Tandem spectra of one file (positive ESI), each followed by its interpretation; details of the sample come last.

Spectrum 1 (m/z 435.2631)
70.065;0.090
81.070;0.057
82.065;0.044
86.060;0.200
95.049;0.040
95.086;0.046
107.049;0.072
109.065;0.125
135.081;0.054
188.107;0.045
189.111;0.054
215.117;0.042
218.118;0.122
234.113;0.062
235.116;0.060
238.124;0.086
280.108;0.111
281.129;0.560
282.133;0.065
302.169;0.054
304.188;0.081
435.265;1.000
By mass alone: 135.081 C9H11O+, 109.065 C7H9O+, 107.049 C7H7O+, 95.086 C7H11+, 95.049 C6H7O+, 86.060 C4H8NO+, 82.065 C5H8N+, 81.070 C6H9+, 70.065 C4H8N+. Possible markers: 70.065 (proline immonium). Eluted at 4.5 min.

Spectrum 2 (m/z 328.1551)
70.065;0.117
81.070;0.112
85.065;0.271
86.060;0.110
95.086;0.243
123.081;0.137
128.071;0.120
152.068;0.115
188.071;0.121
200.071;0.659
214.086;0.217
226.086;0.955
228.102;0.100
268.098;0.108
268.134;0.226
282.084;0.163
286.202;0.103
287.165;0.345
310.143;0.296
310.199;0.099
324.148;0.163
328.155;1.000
Tentative composition C19H22NO4+. (p = 0.86). Eluted at 4.4 min.
Structure candidates for C19H21NO4 [M+H]+, most likely first: Naloxone, C=CCN1CCC23c4c5ccc(O)c4OC2C(=O)CCC3(O)C1C5 (0.10) | Citridone I, CC=C(C)C(O)C1(C)c2c(c(-c3ccccc3)c[nH]c2=O)OC1O (0.03) | not listed (0.87)
Peak assignments: 70.065 C4H8N+ | 81.070 C6H9+ | 85.065 C5H9O+ | 86.060 C4H8NO+ | 95.086 C7H11+ | 123.081 C8H11O+ | 128.071 C6H10NO2+ | 188.071 C11H10NO2+ (C8H12O2 lost) | 200.071 C12H10NO2+ (C7H12O2 lost) | 214.086 C13H12NO2+ (C6H10O2 lost) | 226.086 C14H12NO2+ (C5H10O2 lost) | 228.102 C14H14NO2+ (C5H8O2 lost) | 268.098 C16H14NO3+ (C3H8O lost) | 268.134 C17H18NO2+ (C2H4O2 lost) | 328.155 C19H22NO4+ (precursor)

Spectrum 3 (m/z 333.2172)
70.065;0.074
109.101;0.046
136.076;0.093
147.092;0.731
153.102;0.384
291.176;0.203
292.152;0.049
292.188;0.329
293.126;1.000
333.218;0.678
Tentative composition C19H29N2O3+. Another ion of the same compound would help confirm this. Eluted at 4.4 min.

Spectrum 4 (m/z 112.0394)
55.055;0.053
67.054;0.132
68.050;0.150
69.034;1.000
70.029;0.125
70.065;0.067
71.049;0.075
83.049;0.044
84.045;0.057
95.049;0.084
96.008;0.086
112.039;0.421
Tentative composition C5H6NO2+. (p = 0.77). Eluted at 4.4 min.
Peak assignments: 68.050 C4H6N+ (CO2 lost) | 69.034 C4H5O+ (HNCO lost) | 70.029 C3H4NO+ (C2H2O lost) | 84.045 C4H6NO+ (CO lost) | 96.008 C4H2NO2+ (CH4 lost) | 112.039 C5H6NO2+ (precursor)

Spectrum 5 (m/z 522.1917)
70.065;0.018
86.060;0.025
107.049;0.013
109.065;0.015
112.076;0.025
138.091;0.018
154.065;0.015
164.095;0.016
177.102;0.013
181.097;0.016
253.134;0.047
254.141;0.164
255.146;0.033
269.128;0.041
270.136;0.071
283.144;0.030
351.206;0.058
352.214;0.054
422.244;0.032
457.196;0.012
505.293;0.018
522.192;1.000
By mass alone: 138.091 C8H12NO+, 112.076 C6H10NO+, 109.065 C7H9O+, 107.049 C7H7O+, 86.060 C4H8NO+, 70.065 C4H8N+. Eluted at 4.4 min.

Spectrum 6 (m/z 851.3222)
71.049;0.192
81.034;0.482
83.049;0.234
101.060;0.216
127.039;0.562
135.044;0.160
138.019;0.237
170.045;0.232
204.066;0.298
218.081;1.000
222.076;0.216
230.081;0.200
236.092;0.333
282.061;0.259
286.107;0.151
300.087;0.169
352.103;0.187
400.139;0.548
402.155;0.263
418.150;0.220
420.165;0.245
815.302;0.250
Losses from the precursor: 2 H2O to 815.302. By mass alone: 170.045 C7H8NO4+, 127.039 C6H7O3+, 101.060 C5H9O2+, 83.049 C5H7O+, 81.034 C5H5O+, 71.049 C4H7O+. Eluted at 4.5 min.

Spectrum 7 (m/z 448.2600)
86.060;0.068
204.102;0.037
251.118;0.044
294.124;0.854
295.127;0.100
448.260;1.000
By mass alone: 86.060 C4H8NO+. Tentative formulas, best first: C27H34N3O3+ 0.46. Eluted at 4.4 min.

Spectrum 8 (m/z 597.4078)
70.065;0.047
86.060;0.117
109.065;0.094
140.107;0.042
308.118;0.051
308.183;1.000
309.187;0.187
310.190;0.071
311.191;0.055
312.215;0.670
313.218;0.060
By mass alone: 109.065 C7H9O+, 86.060 C4H8NO+. Eluted at 4.4 min.

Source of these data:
Source given for the study: Alternaria
Instrument: Q Exactive
Time: 3 weeks
Method: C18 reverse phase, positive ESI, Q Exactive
Extract: ethyl acetate
Material: fungal culture extract
Study: Chemical and Genetic Fungal Diversity
Tags: LCMS, ALTERNARIA
Repository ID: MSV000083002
